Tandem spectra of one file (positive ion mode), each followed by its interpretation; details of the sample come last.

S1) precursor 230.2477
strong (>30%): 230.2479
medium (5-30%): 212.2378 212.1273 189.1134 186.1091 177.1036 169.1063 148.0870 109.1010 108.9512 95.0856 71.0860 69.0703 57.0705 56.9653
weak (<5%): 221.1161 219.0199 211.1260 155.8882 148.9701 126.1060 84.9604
C14H32NO+; most likely C14H31NO as [M+H]+. No structure assigned. It comes off at 6.4 min.

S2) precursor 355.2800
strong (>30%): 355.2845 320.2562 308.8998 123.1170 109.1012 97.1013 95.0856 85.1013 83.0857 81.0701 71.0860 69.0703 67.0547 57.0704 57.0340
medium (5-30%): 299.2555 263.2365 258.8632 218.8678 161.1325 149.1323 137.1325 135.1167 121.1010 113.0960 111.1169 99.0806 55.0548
Small ions: 149.1323 C11H17+, 137.1325 C10H17+, 135.1167 C10H15+, 123.1170 C9H15+, 121.1010 C9H13+, 113.0960 C7H13O+, 111.1169 C8H15+, 109.1012 C8H13+, 99.0806 C6H11O+, 97.1013 C7H13+, 95.0856 C7H11+, 85.1013 C6H13+, 83.0857 C6H11+, 81.0701 C6H9+, 71.0860 C5H11+, 69.0703 C5H9+, 67.0547 C5H7+, 57.0704 C4H9+, 57.0340 C3H5O+, 55.0548 C4H7+. It comes off at 6.5 min.

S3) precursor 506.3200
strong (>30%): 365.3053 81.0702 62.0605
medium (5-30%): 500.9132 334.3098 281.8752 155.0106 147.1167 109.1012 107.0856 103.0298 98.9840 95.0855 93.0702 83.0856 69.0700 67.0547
Small ions: 147.1167 C11H15+, 109.1012 C8H13+, 107.0856 C8H11+, 95.0855 C7H11+, 93.0702 C7H9+, 83.0856 C6H11+, 81.0702 C6H9+, 69.0700 C5H9+, 67.0547 C5H7+, 62.0605 C2H8NO+. Ranked ion formulas (unconfirmed): C25H45N3NaO6+ 0.21. It comes off at 6.6 min.

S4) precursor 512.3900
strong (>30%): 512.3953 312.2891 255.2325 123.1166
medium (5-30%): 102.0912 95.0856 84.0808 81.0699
Small ions: 123.1166 C9H15+, 102.0912 C5H12NO+, 95.0856 C7H11+, 84.0808 C5H10N+, 81.0699 C6H9+. It comes off at 6.7 min.

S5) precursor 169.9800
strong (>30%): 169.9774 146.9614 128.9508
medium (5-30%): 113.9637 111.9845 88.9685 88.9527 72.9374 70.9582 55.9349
Likely inorganic or metal-containing ion. It comes off at 6.7 min.

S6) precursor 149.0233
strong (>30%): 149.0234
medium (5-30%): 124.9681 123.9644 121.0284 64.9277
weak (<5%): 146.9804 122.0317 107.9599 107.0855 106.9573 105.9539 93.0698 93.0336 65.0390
Composition C8H5O3+; not identified further. It comes off at 6.8 min.

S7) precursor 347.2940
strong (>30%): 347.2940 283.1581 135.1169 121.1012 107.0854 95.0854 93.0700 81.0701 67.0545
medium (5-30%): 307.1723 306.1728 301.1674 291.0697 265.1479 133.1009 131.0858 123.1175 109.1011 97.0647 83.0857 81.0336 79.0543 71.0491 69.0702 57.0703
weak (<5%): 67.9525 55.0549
Composition C23H39O2+; not identified further. It comes off at 6.8 min.
Fragment ions: 55.0549 = C4H7+; 57.0703 = C4H9+; 67.0545 = C5H7+; 69.0702 = C5H9+; 71.0491 = C4H7O+; 79.0543 = C6H7+; 81.0336 = C5H5O+; 81.0701 = C6H9+; 83.0857 = C6H11+; 93.0700 = C7H9+; 95.0854 = C7H11+; 97.0647 = C6H9O+; 107.0854 = C8H11+; 109.1011 = C8H13+; 121.1012 = C9H13+; 123.1175 = C9H15+; 131.0858 = C10H11+; 133.1009 = C10H13+; 135.1169 = C10H15+; 347.2940 = C23H39O2+ (precursor)

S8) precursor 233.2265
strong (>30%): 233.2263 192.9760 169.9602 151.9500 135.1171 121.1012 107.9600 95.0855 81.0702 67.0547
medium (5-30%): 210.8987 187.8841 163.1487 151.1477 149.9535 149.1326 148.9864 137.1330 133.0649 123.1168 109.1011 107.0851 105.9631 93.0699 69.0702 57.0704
Composition C17H29+; not identified further. It comes off at 6.9 min.
Possible structures for C17H30O [M+H-H2O]+ (probability): C=CCCCCCC(O)C=CC=CCCCCC (in silico), p=0.05; heptadeca-3,7,9-trien-6-ol, CCC=CCC(O)C=CC=CCCCCCCC, p=0.04; other, p=0.91
Fragment ions: 57.0704 = C4H9+ (C13H20 lost); 67.0547 = C5H7+ (C12H22 lost); 69.0702 = C5H9+ (C12H20 lost); 81.0702 = C6H9+ (C11H20 lost); 93.0699 = C7H9+ (C10H20 lost); 95.0855 = C7H11+ (C10H18 lost); 107.0851 = C8H11+ (C9H18 lost); 109.1011 = C8H13+ (C9H16 lost); 121.1012 = C9H13+ (C8H16 lost); 123.1168 = C9H15+ (C8H14 lost); 135.1171 = C10H15+ (C7H14 lost); 137.1330 = C10H17+ (C7H12 lost); 149.1326 = C11H17+ (C6H12 lost); 151.1477 = C11H19+ (C6H10 lost); 163.1487 = C12H19+ (C5H10 lost); 233.2263 = C17H29+ (precursor)

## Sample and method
Organism or sample type: Mus musculus
Instrument: Q Exactive
Preparation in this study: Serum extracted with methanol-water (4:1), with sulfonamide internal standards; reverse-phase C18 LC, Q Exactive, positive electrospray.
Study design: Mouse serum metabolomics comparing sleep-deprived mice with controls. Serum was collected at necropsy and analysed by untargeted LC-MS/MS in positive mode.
This injection: material: serum; extract: methanol-water (4:1); method: C18 reverse phase, positive mode, Q Exactive; strain: C57BL/6N
Dataset: ONR Primary - plasma
MassIVE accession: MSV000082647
